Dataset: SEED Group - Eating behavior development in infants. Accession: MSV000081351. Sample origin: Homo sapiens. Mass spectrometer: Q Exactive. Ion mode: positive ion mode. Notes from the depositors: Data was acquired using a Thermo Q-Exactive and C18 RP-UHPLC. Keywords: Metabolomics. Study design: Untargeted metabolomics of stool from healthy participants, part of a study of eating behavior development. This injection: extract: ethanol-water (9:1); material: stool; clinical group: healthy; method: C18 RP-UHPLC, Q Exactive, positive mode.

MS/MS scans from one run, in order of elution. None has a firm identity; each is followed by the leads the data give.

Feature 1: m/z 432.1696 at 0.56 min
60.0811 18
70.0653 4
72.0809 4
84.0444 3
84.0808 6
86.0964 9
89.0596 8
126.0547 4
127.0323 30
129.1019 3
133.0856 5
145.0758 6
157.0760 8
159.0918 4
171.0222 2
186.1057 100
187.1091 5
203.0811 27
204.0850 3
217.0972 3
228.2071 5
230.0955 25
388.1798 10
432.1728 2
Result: Tentative formulas, best first: C20H26N5O4S+ (97% of fragment height). The first would be C20H25N5O4S as [M+H]+. If C20H26N5O4S+: assigned ions: 186.1057 C8H16N3S+, 127.0323 C5H7N2S+. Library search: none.

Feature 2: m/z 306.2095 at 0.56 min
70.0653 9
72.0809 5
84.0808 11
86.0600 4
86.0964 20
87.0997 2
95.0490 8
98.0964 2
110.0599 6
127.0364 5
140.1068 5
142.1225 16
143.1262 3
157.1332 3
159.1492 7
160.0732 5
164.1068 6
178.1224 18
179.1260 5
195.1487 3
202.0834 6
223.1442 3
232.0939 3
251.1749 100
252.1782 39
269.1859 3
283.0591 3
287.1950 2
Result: Fragments with one fitting formula: 142.1225 C8H16NO+, 86.0964 C5H12N+, 84.0808 C5H10N+. Commonly read as 86.0964 (leucine or isoleucine immonium), though other structures fit. No confident formula. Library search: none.

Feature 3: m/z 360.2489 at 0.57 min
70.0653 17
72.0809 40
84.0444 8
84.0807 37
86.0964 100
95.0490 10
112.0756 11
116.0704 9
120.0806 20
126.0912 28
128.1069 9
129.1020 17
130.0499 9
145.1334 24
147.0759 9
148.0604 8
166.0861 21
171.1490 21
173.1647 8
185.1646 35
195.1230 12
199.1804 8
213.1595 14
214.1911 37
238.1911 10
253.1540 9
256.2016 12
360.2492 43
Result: Mass differences fit C6H10O4 to 214.1911. Fragment formulas: 214.1911 C11H24N3O+, 86.0964 C5H12N+, 84.0807 C5H10N+, 72.0809 C4H10N+. Best ion formula, uncertain: C17H34N3O5+. Estimated probability 0.79.

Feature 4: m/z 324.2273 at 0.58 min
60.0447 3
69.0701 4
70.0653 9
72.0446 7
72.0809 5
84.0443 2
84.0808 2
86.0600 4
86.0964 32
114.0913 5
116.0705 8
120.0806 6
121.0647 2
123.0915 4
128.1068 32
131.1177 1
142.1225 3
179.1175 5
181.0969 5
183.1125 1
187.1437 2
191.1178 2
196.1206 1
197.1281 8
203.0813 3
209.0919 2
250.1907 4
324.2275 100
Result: Best ion formula, uncertain: C17H30N3O3+. Another ion of the same compound would help confirm this. Estimated probability 0.89.

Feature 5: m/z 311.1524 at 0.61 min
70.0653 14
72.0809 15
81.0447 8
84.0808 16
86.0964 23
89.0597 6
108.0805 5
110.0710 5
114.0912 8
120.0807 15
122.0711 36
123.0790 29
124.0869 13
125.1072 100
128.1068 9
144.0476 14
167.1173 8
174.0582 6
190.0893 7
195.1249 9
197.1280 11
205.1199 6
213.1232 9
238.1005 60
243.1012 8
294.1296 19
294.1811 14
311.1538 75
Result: Fragments with one fitting formula: 125.1072 C7H13N2+, 122.0711 C6H8N3+, 86.0964 C5H12N+. Commonly read as 86.0964 (leucine or isoleucine immonium), though other structures fit. Tentative formulas, best first: C14H23N4O2S+ (84% of fragment height). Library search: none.

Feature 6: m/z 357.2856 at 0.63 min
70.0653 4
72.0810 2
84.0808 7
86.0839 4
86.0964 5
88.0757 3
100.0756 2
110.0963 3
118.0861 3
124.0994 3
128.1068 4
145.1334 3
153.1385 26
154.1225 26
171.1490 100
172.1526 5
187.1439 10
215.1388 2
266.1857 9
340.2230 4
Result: Fragments with one fitting formula: 171.1490 C9H19N2O+, 154.1225 C9H16NO+, 153.1385 C9H17N2+. Tentative formulas, best first: C18H37N4O3+ (87% of fragment height). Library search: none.

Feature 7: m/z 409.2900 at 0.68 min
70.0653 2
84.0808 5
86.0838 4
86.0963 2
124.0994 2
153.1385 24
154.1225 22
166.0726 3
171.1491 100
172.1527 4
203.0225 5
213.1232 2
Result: Fragments with one fitting formula: 171.1491 C9H19N2O+, 154.1225 C9H16NO+, 153.1385 C9H17N2+. Tentative formulas, best first: C19H41N2O7+ (84% of fragment height). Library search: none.

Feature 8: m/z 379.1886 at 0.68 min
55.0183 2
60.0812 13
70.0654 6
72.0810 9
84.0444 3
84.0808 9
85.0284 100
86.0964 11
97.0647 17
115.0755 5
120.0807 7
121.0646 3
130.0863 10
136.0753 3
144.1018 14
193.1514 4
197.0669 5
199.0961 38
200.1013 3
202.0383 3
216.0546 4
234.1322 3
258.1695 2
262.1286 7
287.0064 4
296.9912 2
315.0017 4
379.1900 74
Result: Fragments with one fitting formula: 144.1018 C7H14NO2+, 97.0647 C6H9O+, 85.0284 C4H5O2+. Commonly read as 85.0284 (the acylcarnitine marker), though other structures fit. Tentative formulas, best first: C16H31N2O6S+ (84% of fragment height). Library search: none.

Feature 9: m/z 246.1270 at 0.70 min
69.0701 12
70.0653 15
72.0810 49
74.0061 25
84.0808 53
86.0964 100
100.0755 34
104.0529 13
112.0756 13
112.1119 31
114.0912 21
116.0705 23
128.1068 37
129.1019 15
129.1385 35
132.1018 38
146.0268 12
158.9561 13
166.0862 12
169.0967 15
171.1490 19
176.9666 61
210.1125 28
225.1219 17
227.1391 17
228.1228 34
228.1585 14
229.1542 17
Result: Fragments with one fitting formula: 86.0964 C5H12N+, 84.0808 C5H10N+, 72.0810 C4H10N+. Commonly read as 86.0964 (leucine or isoleucine immonium), 84.0808 (lysine or pipecolate immonium), though other structures fit. No confident formula. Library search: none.

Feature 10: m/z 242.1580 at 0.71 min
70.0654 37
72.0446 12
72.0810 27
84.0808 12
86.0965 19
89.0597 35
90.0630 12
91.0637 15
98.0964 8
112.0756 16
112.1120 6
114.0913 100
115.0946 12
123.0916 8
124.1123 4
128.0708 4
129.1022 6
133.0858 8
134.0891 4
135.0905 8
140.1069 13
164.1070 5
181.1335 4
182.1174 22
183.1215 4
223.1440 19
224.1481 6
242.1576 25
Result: Fragments with one fitting formula: 114.0913 C6H12NO+, 72.0810 C4H10N+, 70.0654 C4H8N+. Commonly read as 70.0654 (proline immonium), though other structures fit. No confident formula. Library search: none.

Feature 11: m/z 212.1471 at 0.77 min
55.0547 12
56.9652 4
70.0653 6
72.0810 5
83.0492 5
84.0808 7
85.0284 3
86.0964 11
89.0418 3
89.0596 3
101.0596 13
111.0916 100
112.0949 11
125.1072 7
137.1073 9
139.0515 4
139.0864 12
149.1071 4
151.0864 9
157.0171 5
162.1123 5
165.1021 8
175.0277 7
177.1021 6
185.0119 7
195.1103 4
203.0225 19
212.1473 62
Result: Best ion formula, uncertain: C11H19N2O2+. What was isolated is the M+1 isotope of that ion. Estimated probability 0.73.

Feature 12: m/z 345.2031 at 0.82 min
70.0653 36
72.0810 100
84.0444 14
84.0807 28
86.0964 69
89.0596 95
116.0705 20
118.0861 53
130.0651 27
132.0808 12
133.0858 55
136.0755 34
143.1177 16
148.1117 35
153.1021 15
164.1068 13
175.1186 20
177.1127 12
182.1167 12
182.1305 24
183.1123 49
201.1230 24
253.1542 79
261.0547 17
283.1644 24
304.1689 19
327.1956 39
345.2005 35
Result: Best ion formula, uncertain: C17H25N6O2+. Another ion of the same compound would help confirm this. Estimated probability 0.52.

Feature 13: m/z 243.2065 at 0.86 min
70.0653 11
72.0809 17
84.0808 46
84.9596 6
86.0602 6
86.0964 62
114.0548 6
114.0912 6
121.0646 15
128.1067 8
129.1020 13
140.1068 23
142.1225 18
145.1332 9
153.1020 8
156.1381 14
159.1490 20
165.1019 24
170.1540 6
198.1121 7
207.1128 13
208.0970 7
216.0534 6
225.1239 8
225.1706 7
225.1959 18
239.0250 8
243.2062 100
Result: Mass differences fit H2O to 225.1959. Assigned ions: 159.1490 C8H19N2O+, 140.1068 C8H14NO+, 86.0964 C5H12N+, 84.0808 C5H10N+. Best ion formula, uncertain: C13H27N2O2+. Estimated probability 0.83.

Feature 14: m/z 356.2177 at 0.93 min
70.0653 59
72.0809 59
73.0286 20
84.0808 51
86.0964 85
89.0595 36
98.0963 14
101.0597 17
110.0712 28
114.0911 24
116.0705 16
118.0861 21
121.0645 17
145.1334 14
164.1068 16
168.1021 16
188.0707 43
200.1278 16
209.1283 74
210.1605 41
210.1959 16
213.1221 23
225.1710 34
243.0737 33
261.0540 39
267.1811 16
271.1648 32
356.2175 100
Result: Mass differences fit C6H10O4 to 210.1605. Fragment formulas: 209.1283 C11H17N2O2+, 86.0964 C5H12N+. Best ion formula, uncertain: C17H30N3O5+. Estimated probability 0.83.

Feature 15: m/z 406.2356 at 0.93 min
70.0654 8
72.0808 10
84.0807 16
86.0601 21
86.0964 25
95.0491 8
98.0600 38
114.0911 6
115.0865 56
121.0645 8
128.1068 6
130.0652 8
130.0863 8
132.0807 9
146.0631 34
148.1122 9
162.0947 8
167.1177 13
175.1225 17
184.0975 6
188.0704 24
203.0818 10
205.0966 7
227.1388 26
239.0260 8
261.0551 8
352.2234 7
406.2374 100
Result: Fragments with one fitting formula: 115.0865 C5H11N2O+, 98.0600 C5H8NO+, 86.0964 C5H12N+. Commonly read as 86.0964 (leucine or isoleucine immonium), though other structures fit. No confident formula. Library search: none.
